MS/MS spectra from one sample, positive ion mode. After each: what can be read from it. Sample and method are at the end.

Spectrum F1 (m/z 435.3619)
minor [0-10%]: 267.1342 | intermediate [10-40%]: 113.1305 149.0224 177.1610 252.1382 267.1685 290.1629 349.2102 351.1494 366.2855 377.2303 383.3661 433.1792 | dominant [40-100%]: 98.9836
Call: [M+H]+ of C24H51O4P; a weak lead is Tris(2-ethylhexyl)phosphate, CCCCC(CC)COP(=O)(OCC(CC)CCCC)OCC(CC)CCCC or something close to it. Some main peaks are unassigned, so the spectrum may be mixed. Observed at 9.0 min.

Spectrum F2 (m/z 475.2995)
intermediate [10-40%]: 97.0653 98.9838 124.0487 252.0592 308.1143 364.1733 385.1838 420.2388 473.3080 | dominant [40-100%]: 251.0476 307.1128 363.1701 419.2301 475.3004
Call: Main product ions: 363.1701 C20H28O4P+, 98.9838 H4O4P+, 97.0653 C6H9O+. Ion formula probably C28H44O4P+. Observed at 9.1 min.

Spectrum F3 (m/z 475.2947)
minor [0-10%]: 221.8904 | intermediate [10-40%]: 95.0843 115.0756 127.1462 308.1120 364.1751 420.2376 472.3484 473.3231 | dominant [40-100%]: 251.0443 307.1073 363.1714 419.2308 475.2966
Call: Neutral losses: C4H8 to 419.2308. Ion C28H44O4P+, likely [M+H]+ of C28H43O4P; structure open. Likely class: Organic phosphoric acids and derivatives. Observed at 9.1 min.
Possible structures for C28H43O4P [M+H]+ (probability): bis(2,4-ditert-butylphenyl) hydrogen phosphate, CC(C)(C)c1ccc(OP(=O)(O)Oc2ccc(C(C)(C)C)cc2C(C)(C)C)c(C(C)(C)C)c1: 30% | bis(2,6-ditert-butylphenyl) hydrogen phosphate, CC(C)(C)c1cccc(C(C)(C)C)c1OP(=O)(O)Oc1c(C(C)(C)C)cccc1C(C)(C)C: 7% | CC(C)(C)CC(C)(C)c1ccc(OP(=O)(O)Oc2ccc(C(C)(C)CC(C)(C)C)cc2)cc1: 4% | bis(3,5-ditert-butylphenyl) hydrogen phosphate, CC(C)(C)c1cc(OP(=O)(O)Oc2cc(C(C)(C)C)cc(C(C)(C)C)c2)cc(C(C)(C)C)c1: 3% | other: 56%

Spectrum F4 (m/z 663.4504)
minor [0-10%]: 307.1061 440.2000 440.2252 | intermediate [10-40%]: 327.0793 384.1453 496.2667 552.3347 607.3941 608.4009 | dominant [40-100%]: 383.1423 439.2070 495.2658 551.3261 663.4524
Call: [M+H]+ of C42H63O4P, probably Tris(2,4-di-tert-butylphenyl)phosphate, CC(C)(C)c1ccc(OP(=O)(Oc2ccc(C(C)(C)C)cc2C(C)(C)C)Oc2ccc(C(C)(C)C)cc2C(C)(C)C)c(C(C)(C)C)c1. Likely class: Organic phosphoric acids and derivatives. Observed at 9.1 min.
Possible structures for C42H63O4P [M+H]+ (probability): Tris(2,4-di-tert-butylphenyl)phosphate, CC(C)(C)c1ccc(OP(=O)(Oc2ccc(C(C)(C)C)cc2C(C)(C)C)Oc2ccc(C(C)(C)C)cc2C(C)(C)C)c(C(C)(C)C)c1: 80% | other: 20%

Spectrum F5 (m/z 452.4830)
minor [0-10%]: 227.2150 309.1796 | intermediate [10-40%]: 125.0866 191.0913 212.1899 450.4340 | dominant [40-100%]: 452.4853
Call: Ion formula probably C30H62NO+. This scan alone may not settle the call. Observed at 9.2 min.

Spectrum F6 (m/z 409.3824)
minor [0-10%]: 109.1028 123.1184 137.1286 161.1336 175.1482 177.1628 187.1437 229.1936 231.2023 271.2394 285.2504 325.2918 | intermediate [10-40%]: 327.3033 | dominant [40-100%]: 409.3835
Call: Ion formula probably C30H49+. Observed at 9.2 min.

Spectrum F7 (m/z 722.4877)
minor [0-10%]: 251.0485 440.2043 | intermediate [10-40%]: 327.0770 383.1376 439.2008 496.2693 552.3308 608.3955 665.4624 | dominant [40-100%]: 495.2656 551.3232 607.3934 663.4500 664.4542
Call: Ion formula probably C44H69NO5P+. Observed at 9.2 min.

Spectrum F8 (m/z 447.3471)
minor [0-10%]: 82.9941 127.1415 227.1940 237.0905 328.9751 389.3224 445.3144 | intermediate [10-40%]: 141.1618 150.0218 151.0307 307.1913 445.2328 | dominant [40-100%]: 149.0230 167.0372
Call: Ion C28H47O4+, likely [M+H]+ of C28H46O4; structure open. Likely class: Benzene and substituted derivatives. This scan alone may not settle the call. Observed at 9.2 min.

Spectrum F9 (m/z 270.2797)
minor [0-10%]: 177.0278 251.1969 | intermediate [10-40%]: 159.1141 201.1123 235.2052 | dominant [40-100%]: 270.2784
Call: Ion formula probably C17H36NO+. This scan alone may not settle the call. Observed at 9.2 min.

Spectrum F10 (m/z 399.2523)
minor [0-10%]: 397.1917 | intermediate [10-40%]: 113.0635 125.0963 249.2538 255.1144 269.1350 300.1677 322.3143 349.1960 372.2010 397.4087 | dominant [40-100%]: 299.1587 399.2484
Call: Composition C18H40O7P+; not identified further. This scan alone may not settle the call. Observed at 9.4 min.

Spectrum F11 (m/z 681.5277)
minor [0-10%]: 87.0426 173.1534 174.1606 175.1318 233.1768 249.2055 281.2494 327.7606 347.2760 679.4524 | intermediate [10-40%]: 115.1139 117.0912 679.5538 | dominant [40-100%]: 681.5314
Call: By mass alone: 174.1606 C8H20N3O+, 87.0426 C4H7O2+. Observed at 9.5 min.

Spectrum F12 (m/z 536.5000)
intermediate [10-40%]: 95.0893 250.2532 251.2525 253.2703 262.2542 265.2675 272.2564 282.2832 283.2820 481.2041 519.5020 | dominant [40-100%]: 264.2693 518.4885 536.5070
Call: Neutral losses: H2O to 518.4885. Ion C34H66NO3+, likely [M+H]+ of C34H65NO3; structure open. Likely class: Sphingolipids. Observed at 9.5 min.

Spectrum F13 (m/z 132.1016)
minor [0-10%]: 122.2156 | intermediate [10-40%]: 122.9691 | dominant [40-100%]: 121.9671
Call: Ion formula probably C6H14NO2+. Some main peaks are unassigned, so the spectrum may be mixed. Observed at 9.5 min.

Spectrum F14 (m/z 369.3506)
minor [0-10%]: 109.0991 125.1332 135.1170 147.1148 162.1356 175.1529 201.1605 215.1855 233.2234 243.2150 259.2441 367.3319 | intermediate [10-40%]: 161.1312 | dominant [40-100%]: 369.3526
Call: Fragments: 161.1312 C12H17+, 135.1170 C10H15+. Composition C27H45+; not identified further. Observed at 9.6 min.

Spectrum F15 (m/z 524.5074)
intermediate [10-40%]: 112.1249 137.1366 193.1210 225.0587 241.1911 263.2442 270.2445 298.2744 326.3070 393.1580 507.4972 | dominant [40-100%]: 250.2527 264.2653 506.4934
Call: Ion C33H66NO3+, likely [M+H]+ of C33H65NO3; structure open. This scan alone may not settle the call. Observed at 9.6 min.

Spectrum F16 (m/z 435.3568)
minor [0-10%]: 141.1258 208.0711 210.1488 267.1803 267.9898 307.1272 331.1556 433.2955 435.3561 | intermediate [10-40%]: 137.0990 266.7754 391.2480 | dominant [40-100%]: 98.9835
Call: [M+H]+ of C24H51O4P; a weak lead is Tris(2-ethylhexyl)phosphate, CCCCC(CC)COP(=O)(OCC(CC)CCCC)OCC(CC)CCCC or something close to it. Observed at 9.7 min.
Possible structures for C24H51O4P [M+H]+ (probability): Tris(2-ethylhexyl)phosphate, CCCCC(CC)COP(=O)(OCC(CC)CCCC)OCC(CC)CCCC: 43% | other: 57%

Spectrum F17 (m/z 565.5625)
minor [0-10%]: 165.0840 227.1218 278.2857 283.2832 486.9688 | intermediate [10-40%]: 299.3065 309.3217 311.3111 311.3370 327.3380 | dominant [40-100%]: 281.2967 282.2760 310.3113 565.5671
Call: Ion formula probably C36H73N2O2+. Observed at 9.7 min.
Possible structures for C36H72N2O2 [M+H]+ (probability): N-[2-(hexadecanoylamino)ethyl]octadecanamide, CCCCCCCCCCCCCCCCCC(=O)NCCNC(=O)CCCCCCCCCCCCCCC: 20% | other: 80%

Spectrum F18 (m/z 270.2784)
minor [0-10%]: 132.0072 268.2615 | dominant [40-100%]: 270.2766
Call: Ion formula probably C17H36NO+. This scan alone may not settle the call. Observed at 9.9 min.

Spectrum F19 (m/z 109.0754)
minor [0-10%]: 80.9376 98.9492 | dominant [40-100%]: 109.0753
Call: Ion formula probably C6H9N2+. This scan alone may not settle the call. Observed at 9.9 min.

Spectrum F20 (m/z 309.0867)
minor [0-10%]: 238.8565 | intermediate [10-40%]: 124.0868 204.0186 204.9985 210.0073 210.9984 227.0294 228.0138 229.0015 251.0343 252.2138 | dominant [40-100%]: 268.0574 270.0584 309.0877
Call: Ion formula probably C17H14ClN4+. This scan alone may not settle the call. Some main peaks are unassigned, so the spectrum may be mixed. Observed at 9.9 min.

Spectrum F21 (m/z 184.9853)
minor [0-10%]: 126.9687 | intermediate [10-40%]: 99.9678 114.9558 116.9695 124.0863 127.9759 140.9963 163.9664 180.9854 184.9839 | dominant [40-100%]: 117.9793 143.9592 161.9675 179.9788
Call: Reads as inorganic or metal-containing ion. Observed at 10.0 min.

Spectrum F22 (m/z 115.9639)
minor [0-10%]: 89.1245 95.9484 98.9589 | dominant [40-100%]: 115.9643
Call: Reads as inorganic or metal-containing ion. This scan alone may not settle the call. Observed at 10.0 min.

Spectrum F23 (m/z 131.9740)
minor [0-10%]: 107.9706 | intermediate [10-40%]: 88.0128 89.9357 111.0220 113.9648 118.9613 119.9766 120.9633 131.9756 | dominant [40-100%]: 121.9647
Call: Reads as iron adduct ion (FeC2H6NO2+). This scan alone may not settle the call. Observed at 10.0 min.

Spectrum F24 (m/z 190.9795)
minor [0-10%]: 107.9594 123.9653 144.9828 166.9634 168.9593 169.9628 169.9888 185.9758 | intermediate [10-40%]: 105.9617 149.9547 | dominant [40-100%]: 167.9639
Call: Reads as inorganic or metal-containing ion. Observed at 10.0 min.

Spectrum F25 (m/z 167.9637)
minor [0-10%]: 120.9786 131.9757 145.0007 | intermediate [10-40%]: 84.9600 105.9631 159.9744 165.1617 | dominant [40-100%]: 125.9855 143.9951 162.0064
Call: Reads as inorganic or metal-containing ion. Observed at 10.0 min.

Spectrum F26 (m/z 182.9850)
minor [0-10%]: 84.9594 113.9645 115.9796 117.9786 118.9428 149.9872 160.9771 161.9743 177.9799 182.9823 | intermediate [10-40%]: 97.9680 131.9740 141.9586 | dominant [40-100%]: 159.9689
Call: Reads as inorganic or metal-containing ion. Observed at 10.0 min.

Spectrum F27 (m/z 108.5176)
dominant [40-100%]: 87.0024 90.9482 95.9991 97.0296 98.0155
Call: Reads as inorganic or metal-containing ion. This scan alone may not settle the call. Observed at 10.0 min.

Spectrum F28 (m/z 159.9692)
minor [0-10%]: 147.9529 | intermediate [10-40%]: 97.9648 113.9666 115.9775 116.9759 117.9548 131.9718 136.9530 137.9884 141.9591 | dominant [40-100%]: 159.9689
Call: Reads as inorganic or metal-containing ion. Observed at 10.0 min.

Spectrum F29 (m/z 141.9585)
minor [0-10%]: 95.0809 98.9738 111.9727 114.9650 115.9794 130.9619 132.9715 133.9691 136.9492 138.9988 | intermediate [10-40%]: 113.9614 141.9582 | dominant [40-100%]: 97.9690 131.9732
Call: Reads as inorganic or metal-containing ion. Observed at 10.0 min.

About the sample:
Sample origin: Homo sapiens
Mass spectrometer: maXis
Preparation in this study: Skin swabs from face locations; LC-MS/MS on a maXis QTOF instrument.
Treatment: Colgate facial cleanser
Material: facial skin swab
Time: day 14, 0 hours after use
Study: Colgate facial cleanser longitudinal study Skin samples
